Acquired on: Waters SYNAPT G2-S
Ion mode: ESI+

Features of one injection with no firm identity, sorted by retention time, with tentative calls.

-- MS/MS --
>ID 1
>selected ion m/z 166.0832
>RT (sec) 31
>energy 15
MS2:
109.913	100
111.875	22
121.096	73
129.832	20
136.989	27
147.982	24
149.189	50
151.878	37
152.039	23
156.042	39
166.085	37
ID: Ion formula probably C7H13NNaO2+. Another ion of the same compound would help confirm this. Some main peaks are unassigned, so the spectrum may be mixed.

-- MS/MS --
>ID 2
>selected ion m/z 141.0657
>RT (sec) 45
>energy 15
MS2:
100.957	3
101.045	4
101.057	3
102.055	100 "C4H8NO2+ (loss of C2HN)"
103.048	3
110.061	4
111.042	5
114.055	4 "C5H8NO2+ (loss of HCN)"
114.093	3
116.109	7
119.145	2
121.152	8
126.091	3
128.071	13
141.067	15 "C6H9N2O2+ (precursor)"
ID: Composition C6H9N2O2+; not identified further. This scan alone may not settle the call. Estimated probability 0.91.

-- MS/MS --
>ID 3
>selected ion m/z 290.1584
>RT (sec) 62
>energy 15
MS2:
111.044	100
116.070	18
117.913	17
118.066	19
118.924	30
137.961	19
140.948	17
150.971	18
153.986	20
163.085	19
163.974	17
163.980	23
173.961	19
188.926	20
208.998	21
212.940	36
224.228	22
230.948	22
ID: Fragments with one fitting formula: 118.066 C8H8N+, 116.070 C5H10NO2+.

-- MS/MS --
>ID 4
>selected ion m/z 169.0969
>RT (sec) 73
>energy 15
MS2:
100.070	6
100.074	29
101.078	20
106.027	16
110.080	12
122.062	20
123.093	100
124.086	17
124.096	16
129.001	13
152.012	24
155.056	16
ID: Ion formula probably C8H13N2O2+. Some main peaks are unassigned, so the spectrum may be mixed. The spectrum may be mixed.

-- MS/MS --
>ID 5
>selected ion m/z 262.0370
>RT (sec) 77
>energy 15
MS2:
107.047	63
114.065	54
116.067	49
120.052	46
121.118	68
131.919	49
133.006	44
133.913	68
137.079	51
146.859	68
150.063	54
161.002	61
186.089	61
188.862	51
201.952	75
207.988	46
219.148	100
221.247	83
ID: Ion formula probably C9H12NO6S+. This scan alone may not settle the call. Some main peaks are unassigned, so the spectrum may be mixed. The spectrum may be mixed.

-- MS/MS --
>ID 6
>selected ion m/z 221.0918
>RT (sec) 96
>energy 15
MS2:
104.050	55 "C7H6N+"
118.922	18
128.049	10 "C9H6N+ (loss of C2H7NO3)"
130.066	100 "C9H8N+ (loss of C2H5NO3)"
131.072	25
132.044	80 "C8H6NO+ (loss of C3H7NO2)"
133.994	11
140.049	11 "C10H6N+ (loss of CH7NO3)"
144.076	11
153.909	15
157.075	27 "C10H9N2+ (loss of CH2O2 + H2O)"
158.060	32 "C10H8NO+ (loss of CH5NO2)"
158.065	17
175.082	14
175.089	14
186.051	14
202.051	10
219.098	10
ID: Ion formula probably C11H13N2O3+. Estimated probability 0.84.
Chance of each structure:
- 0.19 Oxindolylalanine, NC(CC1C(=O)Nc2ccccc21)C(=O)O as [M+H]+
- 0.08 2-hydroxy-tryptophan, NC(Cc1c(O)[nH]c2ccccc12)C(=O)O as [M+H]+
- 0.04 Indole-3-pyrubate, O=C(O)C(=O)Cc1c[nH]c2ccccc12 as [M+NH4]+
- 0.69 not listed

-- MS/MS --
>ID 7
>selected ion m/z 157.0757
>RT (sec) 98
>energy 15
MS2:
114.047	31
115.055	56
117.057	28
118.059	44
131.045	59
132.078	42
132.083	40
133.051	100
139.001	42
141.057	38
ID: Ion formula probably C10H9N2+. May be an in-source fragment. Some main peaks are unassigned, so the spectrum may be mixed.

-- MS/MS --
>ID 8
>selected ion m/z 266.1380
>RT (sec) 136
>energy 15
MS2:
105.033	80 "C7H5O+"
112.082	15
116.051	21
120.045	14 "C7H6NO+"
123.044	32 "C7H7O2+"
130.050	43 "C5H8NO3+"
130.979	16
131.053	25
132.046	41 "C8H6NO+"
143.083	14
144.019	14
144.044	100 "C9H6NO+"
144.101	23 "C7H14NO2+"
145.048	15
158.076	16
162.057	16
258.107	17
266.136	15
ID: Ion formula probably C14H20NO4+. Estimated probability 0.60.

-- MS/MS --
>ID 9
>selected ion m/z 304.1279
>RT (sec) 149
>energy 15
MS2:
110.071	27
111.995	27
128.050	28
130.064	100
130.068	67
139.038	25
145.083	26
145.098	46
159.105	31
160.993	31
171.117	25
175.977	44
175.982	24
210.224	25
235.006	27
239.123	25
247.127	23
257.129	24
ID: Ion formula probably C15H18N3O4+. This scan alone may not settle the call. Some main peaks are unassigned, so the spectrum may be mixed.

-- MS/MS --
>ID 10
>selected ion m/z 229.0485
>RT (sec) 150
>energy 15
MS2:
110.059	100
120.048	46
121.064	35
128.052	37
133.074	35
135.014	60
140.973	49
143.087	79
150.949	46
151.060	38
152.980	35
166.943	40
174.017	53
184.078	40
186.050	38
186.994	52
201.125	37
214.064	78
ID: Composition C13H9O4+; not identified further. This scan alone may not settle the call. Some main peaks are unassigned, so the spectrum may be mixed.

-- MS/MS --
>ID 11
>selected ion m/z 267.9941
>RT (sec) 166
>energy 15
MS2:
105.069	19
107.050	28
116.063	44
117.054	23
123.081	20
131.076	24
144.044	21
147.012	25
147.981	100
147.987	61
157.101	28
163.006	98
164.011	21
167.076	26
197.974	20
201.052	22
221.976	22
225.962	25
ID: Candidate ion formulas, none certain: C10H7ClN3O2S+ (47% of fragment height).

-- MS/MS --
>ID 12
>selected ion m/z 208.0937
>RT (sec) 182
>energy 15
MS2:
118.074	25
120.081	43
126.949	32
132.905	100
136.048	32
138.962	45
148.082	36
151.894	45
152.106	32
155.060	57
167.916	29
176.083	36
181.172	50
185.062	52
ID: Ion formula probably C9H15NNaO3+. Another ion of the same compound would help confirm this. Some main peaks are unassigned, so the spectrum may be mixed.

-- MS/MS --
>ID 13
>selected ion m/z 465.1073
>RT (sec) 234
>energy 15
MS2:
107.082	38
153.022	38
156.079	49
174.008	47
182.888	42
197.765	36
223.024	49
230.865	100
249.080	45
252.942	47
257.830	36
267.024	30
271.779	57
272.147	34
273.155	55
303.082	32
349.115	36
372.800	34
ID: Unassigned.

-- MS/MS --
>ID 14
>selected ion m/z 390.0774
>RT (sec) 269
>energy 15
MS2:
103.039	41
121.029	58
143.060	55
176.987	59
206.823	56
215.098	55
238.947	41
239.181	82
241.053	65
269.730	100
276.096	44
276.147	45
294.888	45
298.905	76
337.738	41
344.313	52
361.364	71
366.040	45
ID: Fragments with one fitting formula: 103.039 C4H7O3+.

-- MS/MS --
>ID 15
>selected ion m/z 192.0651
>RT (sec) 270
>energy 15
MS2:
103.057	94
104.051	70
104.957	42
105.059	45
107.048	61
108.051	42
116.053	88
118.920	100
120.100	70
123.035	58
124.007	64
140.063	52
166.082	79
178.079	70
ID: Composition C10H10NO3+; not identified further. This scan alone may not settle the call. Some main peaks are unassigned, so the spectrum may be mixed.

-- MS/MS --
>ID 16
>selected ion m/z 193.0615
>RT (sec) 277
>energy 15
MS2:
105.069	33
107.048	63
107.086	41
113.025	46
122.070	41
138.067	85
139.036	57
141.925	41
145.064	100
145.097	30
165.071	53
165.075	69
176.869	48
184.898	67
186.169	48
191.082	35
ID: Likely multiply charged ion. Another ion of the same compound would help confirm this. Estimated probability 0.90.

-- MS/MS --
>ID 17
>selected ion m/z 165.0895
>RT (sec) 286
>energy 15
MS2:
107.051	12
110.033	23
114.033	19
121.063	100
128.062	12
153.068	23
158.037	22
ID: Composition C10H13O2+; not identified further. This scan alone may not settle the call.

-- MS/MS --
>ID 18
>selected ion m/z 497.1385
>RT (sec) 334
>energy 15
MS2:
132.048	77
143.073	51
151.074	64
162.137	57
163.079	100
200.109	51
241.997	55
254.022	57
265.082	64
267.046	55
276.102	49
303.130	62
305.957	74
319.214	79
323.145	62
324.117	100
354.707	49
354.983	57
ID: Ion formula probably C24H26NaO10+. This scan alone may not settle the call.

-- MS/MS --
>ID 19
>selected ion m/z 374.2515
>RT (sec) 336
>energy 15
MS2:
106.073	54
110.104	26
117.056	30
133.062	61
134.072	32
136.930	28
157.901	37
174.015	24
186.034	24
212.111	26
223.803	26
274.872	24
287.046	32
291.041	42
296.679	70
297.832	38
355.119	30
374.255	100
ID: Ion formula probably C19H36NO6+. This scan alone may not settle the call. Some main peaks are unassigned, so the spectrum may be mixed.

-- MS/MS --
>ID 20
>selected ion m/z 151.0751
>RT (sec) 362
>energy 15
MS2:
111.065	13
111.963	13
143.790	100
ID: Ion formula probably C9H11O2+. May be an in-source fragment. Some main peaks are unassigned, so the spectrum may be mixed.

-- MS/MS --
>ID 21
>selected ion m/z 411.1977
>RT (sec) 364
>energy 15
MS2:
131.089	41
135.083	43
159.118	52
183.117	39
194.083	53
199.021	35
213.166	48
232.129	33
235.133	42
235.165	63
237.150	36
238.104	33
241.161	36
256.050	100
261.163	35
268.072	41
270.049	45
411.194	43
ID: Losses from the precursor: C6H8O6 to 235.165. Fragments with one fitting formula: 159.118 C12H15+.

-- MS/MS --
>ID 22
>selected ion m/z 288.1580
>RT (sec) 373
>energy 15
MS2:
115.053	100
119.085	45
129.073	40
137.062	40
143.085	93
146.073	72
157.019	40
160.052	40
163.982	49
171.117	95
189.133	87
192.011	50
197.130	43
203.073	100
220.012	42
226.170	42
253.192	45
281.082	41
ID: Ion formula probably C17H22NO3+. Some main peaks are unassigned, so the spectrum may be mixed.

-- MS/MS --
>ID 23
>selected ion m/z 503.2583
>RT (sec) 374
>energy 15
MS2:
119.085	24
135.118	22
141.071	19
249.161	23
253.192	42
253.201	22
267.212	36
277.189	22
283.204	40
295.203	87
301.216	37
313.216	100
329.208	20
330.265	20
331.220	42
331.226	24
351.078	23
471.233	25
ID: Losses from the precursor: CH4O to 471.233. Fragments with one fitting formula: 135.118 C10H15+, 119.085 C9H11+.

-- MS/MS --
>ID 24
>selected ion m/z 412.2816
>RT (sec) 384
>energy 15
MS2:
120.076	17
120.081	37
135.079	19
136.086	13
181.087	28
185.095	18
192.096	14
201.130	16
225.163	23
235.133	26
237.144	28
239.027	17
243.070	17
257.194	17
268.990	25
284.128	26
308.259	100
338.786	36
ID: Ion formula probably C26H38NO3+. This scan alone may not settle the call. Some main peaks are unassigned, so the spectrum may be mixed.

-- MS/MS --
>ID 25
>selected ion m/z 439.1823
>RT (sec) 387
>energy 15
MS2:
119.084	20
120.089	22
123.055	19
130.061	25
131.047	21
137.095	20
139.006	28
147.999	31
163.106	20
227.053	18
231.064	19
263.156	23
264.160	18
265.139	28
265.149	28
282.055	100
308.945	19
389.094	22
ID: No annotation. The spectrum may be mixed.
